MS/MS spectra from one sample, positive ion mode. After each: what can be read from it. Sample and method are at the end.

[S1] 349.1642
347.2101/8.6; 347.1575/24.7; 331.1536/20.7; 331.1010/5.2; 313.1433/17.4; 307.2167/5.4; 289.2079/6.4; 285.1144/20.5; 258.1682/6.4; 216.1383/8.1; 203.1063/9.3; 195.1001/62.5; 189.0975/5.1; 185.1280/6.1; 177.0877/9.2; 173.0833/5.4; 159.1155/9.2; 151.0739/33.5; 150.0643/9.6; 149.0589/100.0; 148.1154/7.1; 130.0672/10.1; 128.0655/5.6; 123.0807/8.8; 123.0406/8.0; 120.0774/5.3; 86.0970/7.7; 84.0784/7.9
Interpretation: Ion C19H25O6+, likely [M+H]+ of C19H24O6; structure open. RT = 142 s.
Peak assignments: 123.0807: C8H11O+; 149.0589: C9H9O2+; 151.0739: C9H11O2+; 159.1155: C12H15+; 195.1001: C11H15O3+; 203.1063: C13H15O2+; 313.1433: C19H21O4+ loss of 2 H2O; 331.1536: C19H23O5+ loss of H2O

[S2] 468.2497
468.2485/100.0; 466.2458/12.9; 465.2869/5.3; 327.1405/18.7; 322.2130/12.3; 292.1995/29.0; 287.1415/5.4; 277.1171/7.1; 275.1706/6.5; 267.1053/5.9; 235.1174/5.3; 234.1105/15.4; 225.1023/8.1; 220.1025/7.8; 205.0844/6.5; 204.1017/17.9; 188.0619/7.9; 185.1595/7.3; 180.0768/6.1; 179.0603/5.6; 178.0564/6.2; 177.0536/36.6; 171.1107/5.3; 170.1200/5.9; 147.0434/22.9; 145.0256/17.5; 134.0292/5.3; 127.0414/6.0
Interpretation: Ion C26H34N3O5+, likely [M+H]+ of C26H33N3O5; structure open. RT = 151 s.
Chance of each structure for C26H33N3O5 [M+H]+: COc1cc(C=CC(=O)NCCCNCCCCNC(=O)C=Cc2ccc(O)cc2)ccc1O, p=14%; COc1cc(C=CC(=O)NCCCCNCCCNC(=O)C=Cc2ccc(O)cc2)ccc1O, p=11%; COc1cc(C=CC(=O)N(CCCN)CCCCNC(=O)C=Cc2ccc(O)cc2)ccc1O, p=5%; COc1cc(C=CC(=O)N(CCCCN)CCCNC(=O)C=Cc2ccc(O)cc2)ccc1O, p=4%; other, p=66%
Peak assignments: 127.0414: C9H5N+•; 147.0434: C9H7O2+; 177.0536: C10H9O3+; 180.0768: C8H10N3O2+; 188.0619: C15H8+•; 204.1017: C12H14NO2+; 205.0844: C12H13O3+; 225.1023: C14H13N2O+; 234.1105: C13H16NO3+; 277.1171: C14H17N2O4+; 287.1415: C21H19O+; 292.1995: C16H26N3O2+; 322.2130: C19H30O4+•

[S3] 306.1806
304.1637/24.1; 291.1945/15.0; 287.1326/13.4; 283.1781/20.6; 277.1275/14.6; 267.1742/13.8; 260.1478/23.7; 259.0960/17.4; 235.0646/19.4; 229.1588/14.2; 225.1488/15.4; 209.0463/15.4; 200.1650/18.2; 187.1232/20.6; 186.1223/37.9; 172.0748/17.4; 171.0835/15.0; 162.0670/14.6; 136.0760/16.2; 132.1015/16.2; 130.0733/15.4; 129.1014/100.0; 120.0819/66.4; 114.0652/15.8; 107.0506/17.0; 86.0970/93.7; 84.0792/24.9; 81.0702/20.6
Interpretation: Low-mass fragments fit 132.1015 C6H14NO2+, 114.0652 C4H8N3O+, 81.0702 C6H9+. RT = 152 s

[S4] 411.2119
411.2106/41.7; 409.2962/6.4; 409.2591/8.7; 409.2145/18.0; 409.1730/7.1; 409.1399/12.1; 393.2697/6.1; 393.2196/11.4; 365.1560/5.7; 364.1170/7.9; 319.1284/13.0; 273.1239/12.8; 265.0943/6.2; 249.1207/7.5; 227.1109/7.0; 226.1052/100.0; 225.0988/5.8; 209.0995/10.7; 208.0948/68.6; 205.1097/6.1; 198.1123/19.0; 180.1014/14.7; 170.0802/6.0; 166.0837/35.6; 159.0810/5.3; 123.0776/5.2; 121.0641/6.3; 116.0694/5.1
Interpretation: Low-mass fragments fit 116.0694 C5H10NO2+. RT = 162 s

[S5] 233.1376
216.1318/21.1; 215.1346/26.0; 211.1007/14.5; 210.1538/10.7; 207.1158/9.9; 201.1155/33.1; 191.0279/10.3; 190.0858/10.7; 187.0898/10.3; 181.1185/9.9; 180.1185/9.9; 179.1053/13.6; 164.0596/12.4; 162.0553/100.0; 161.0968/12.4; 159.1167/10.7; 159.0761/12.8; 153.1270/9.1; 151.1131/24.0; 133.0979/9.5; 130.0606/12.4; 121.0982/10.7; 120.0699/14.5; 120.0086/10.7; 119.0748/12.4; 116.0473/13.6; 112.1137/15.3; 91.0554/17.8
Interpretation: Best ion formula, uncertain: C11H21O5+. The call may need more than this one scan. Some main peaks are unassigned, so the spectrum may be mixed. RT = 164 s

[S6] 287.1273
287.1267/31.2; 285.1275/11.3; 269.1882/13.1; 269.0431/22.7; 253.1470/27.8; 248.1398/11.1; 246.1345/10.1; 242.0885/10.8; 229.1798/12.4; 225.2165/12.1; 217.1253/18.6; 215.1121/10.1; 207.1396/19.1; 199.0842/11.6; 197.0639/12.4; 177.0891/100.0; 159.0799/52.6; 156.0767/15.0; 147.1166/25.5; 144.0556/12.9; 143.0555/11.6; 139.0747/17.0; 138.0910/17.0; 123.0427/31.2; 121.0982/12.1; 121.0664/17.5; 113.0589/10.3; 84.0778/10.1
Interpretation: Best ion formula, uncertain: C17H19O4+. Some main peaks are unassigned, so the spectrum may be mixed. RT = 167 s

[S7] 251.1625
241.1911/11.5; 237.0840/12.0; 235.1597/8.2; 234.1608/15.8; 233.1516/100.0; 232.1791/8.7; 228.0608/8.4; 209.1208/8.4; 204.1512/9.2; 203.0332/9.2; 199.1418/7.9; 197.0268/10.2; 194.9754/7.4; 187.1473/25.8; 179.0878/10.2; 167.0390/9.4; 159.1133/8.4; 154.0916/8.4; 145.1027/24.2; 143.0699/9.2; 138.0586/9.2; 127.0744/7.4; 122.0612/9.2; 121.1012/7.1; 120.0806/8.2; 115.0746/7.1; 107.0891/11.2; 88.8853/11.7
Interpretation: Best ion formula, uncertain: C15H23O3+. RT = 171 s.
Peak assignments: 115.0746: C6H11O2+; 121.1012: C9H13+; 127.0744: C7H11O2+; 143.0699: C7H11O3+; 187.1473: C14H19+ loss of CH2O2 + H2O; 233.1516: C15H21O2+ loss of H2O; 234.1608: C15H22O2+•

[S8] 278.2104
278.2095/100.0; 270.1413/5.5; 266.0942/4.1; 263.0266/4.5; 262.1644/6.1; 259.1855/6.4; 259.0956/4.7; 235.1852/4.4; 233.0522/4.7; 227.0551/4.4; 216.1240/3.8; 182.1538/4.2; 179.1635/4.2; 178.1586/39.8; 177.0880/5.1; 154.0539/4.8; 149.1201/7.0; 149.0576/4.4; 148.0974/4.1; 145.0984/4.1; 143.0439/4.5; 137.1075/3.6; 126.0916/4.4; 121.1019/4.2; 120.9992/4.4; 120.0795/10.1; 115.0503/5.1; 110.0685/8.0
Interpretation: Ion C17H28NO2+, likely [M+H]+ of C17H27NO2; structure open. RT = 171 s

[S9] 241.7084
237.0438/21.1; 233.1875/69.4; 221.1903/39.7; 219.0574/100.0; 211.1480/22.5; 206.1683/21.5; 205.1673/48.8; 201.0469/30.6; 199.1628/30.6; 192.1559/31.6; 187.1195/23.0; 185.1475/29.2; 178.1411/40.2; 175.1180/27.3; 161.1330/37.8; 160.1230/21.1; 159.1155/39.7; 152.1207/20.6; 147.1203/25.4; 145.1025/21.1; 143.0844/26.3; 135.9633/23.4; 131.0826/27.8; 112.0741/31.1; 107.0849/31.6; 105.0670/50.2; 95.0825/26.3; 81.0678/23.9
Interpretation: Unknown. RT = 175 s

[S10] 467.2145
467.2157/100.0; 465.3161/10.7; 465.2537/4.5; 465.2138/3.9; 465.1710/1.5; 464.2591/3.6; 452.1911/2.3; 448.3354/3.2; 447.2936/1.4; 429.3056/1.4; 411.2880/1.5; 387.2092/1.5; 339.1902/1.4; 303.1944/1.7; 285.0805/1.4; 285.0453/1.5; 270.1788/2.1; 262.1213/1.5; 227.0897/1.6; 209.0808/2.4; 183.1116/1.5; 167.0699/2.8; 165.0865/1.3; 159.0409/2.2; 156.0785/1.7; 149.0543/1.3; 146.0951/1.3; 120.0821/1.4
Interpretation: Composition C24H32N2NaO6+; not identified further. This ion alone may not settle the call. RT = 179 s

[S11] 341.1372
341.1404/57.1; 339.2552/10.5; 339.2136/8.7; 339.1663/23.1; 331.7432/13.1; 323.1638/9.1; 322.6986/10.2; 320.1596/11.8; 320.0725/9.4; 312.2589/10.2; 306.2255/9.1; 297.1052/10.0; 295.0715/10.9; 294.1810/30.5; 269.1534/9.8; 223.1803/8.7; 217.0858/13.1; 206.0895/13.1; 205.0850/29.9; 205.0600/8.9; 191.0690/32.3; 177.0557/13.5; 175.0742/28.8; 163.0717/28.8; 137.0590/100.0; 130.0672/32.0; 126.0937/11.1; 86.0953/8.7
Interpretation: Low-mass fragments fit 86.0953 C5H12N+. RT = 182 s

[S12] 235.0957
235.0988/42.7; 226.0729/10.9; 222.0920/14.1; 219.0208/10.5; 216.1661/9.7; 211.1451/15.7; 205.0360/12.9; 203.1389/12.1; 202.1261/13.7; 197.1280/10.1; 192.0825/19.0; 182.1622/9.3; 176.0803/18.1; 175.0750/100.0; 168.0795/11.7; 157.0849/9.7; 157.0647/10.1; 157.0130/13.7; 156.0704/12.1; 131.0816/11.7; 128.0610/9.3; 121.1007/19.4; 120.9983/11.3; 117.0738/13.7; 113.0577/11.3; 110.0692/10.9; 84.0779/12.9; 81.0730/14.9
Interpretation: Composition C13H15O4+; not identified further. RT = 183 s

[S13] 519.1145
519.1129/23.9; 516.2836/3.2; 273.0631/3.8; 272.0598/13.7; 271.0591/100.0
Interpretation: Best ion formula, uncertain: C24H23O13+. RT = 184 s.
Chance of each structure: Malonylgenistin, O=C(O)CC(=O)OCC1OC(Oc2cc(O)c3c(=O)c(-c4ccc(O)cc4)coc3c2)C(O)C(O)C1O as [M+H]+, p=10%; O=C(O)CC(=O)OCC1OC(Oc2ccc3occ(-c4ccc(O)cc4)c(=O)c3c2O)C(O)C(O)C1O as [M+H]+, p=8%; Pelargonidin 3-O-(6-O-malonyl-glucoside), O=C(O)CC(=O)OCC1OC(Oc2cc3c(O)cc(O)cc3[o+]c2-c2ccc(O)cc2)C(O)C(O)C1O as [M]+, p=4%; other, p=78%
Peak assignments: 271.0591: C15H11O5+; 519.1129: C24H23O13+ precursor

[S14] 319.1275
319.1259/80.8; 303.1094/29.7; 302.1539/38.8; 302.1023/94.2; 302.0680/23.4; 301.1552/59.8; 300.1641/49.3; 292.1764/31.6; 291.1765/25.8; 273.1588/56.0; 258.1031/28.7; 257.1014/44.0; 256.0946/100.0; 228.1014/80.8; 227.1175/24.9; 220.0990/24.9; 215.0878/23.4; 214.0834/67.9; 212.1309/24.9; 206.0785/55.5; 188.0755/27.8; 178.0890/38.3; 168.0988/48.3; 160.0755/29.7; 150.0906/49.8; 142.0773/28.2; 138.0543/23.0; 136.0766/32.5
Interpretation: Composition C16H19N2O5+; not identified further. A better scan would help confirm this. RT = 196 s

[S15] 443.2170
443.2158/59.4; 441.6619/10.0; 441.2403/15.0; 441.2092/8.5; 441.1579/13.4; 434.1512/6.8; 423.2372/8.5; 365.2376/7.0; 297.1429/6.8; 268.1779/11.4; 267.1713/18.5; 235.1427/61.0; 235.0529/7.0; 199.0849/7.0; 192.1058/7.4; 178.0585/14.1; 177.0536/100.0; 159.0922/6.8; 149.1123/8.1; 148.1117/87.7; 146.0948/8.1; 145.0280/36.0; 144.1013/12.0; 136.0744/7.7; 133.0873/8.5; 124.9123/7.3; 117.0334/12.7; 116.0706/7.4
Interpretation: Best ion formula, uncertain: C24H31N2O6+. RT = 198 s.
Peak assignments: 116.0706: C5H10NO2+; 117.0334: C8H5O+; 136.0744: C8H10NO+; 144.1013: C7H14NO2+; 145.0280: C9H5O2+; 148.1117: C10H14N+; 177.0536: C10H9O3+; 199.0849: C12H11N2O+; 235.1427: C13H19N2O2+; 268.1779: C14H24N2O3+•; 297.1429: C14H21N2O5+; 443.2158: C24H31N2O6+ precursor

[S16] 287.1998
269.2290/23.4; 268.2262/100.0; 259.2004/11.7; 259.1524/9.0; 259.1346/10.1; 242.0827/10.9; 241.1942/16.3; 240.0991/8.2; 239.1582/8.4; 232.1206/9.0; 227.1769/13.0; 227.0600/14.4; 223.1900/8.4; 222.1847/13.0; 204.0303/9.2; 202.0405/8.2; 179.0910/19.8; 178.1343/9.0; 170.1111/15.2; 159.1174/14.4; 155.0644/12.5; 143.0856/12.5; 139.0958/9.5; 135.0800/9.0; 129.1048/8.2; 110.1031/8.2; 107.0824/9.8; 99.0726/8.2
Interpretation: Best ion formula, uncertain: C19H27O2+. RT = 199 s

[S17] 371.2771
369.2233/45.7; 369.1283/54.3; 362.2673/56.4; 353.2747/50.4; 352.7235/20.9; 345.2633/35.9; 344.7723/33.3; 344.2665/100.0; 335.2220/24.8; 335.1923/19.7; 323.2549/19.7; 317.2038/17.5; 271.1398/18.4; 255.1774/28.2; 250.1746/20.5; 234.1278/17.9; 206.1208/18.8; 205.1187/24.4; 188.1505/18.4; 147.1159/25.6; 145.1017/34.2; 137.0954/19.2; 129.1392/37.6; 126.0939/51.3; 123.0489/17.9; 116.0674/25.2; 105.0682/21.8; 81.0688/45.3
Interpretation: Mass differences fit HCN to 344.2665. Low-mass fragments fit 147.1159 C11H15+, 81.0688 C6H9+. RT = 201 s

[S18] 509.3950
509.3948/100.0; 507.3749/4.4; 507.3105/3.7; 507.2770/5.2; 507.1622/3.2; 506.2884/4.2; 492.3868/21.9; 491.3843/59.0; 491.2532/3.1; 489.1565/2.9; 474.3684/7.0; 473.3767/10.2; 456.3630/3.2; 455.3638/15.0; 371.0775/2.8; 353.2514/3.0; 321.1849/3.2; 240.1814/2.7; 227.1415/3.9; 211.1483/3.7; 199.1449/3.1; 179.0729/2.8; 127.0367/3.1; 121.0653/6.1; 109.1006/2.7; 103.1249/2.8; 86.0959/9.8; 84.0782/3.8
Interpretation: Best ion formula, uncertain: C29H53N2O5+. RT = 202 s.
Peak assignments: 86.0959: C5H12N+; 109.1006: C8H13+; 121.0653: C8H9O+; 211.1483: C16H19+; 227.1415: C16H19O+; 491.3843: C29H51N2O4+ loss of H2O; 509.3948: C29H53N2O5+ precursor

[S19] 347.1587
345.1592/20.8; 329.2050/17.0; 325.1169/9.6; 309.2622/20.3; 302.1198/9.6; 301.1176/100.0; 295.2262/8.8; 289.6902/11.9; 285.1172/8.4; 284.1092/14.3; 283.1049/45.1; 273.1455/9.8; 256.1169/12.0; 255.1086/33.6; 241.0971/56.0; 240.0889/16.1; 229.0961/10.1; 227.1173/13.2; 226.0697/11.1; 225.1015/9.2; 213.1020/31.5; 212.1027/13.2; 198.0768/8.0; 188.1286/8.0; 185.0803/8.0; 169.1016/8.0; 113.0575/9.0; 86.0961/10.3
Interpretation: Best ion formula, uncertain: C18H23N2O5+. RT = 221 s.
Peak assignments: 86.0961: C5H12N+; 185.0803: C9H13O4+; 212.1027: C11H16O4+•; 213.1020: C13H13N2O+; 225.1015: C14H13N2O+; 226.0697: C10H12NO5+; 227.1173: C14H15N2O+; 229.0961: C13H13N2O2+; 240.0889: C14H12N2O2+•; 241.0971: C14H13N2O2+; 255.1086: C12H17NO5+•; 256.1169: C12H18NO5+ loss of C6H5N; 301.1176: C16H17N2O4+ loss of C2H6O

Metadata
Species: Mus musculus
Acquired on: maXis
Treatment: saline, Streptococcus
Material: feces
Dataset: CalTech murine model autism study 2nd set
